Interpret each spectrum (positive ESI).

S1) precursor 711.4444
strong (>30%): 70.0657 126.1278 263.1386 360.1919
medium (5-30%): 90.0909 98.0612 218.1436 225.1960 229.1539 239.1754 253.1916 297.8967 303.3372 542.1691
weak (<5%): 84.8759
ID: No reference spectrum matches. No formula scored well. Small ions: 126.1278 C8H16N+, 70.0657 C4H8N+. Often a marker: 70.0657 (proline immonium); isomers are possible. Retention time: 217 s.

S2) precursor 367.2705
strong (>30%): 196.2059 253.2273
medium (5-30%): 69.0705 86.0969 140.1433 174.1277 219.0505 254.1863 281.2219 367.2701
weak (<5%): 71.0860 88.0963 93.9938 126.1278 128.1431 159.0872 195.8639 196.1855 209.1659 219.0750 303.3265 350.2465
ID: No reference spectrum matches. No formula scored well. Small ions: 174.1277 C12H16N+, 140.1433 C9H18N+, 86.0969 C5H12N+, 69.0705 C5H9+. Often a marker: 86.0969 (leucine or isoleucine immonium); isomers are possible. Retention time: 215 s.

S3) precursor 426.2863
strong (>30%): 306.2176 [C17H28N3O2+]
medium (5-30%): 70.0658 [C4H8N+] 121.0763 [C7H9N2+] 189.1385 [C12H17N2+] 206.1648 [C12H20N3+] 209.1642 292.2019 [C16H26N3O2+] 426.2863 [C24H36N5O2+ (precursor)]
weak (<5%): 168.8107 303.3157 314.3015 332.8454 408.2803
ID: Tentative composition C24H36N5O2+. Confidence 0.61. Retention time: 215 s.
Ranked candidates for C24H35N5O2 [M+H]+: CC1(CC(=O)N2CCC3(CC2)CC3CNC(=O)N2Cc3ccncc3C2)CCNCC1: 46% | other: 54%

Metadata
Organism: Staphylococcus
Instrument: Q Exactive HF
Preparation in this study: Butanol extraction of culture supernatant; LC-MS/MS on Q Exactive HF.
Medium: TSB
Title: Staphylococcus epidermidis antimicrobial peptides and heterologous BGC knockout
Tags: Antimicrobial Peptides, Non-targeted Metabolomics
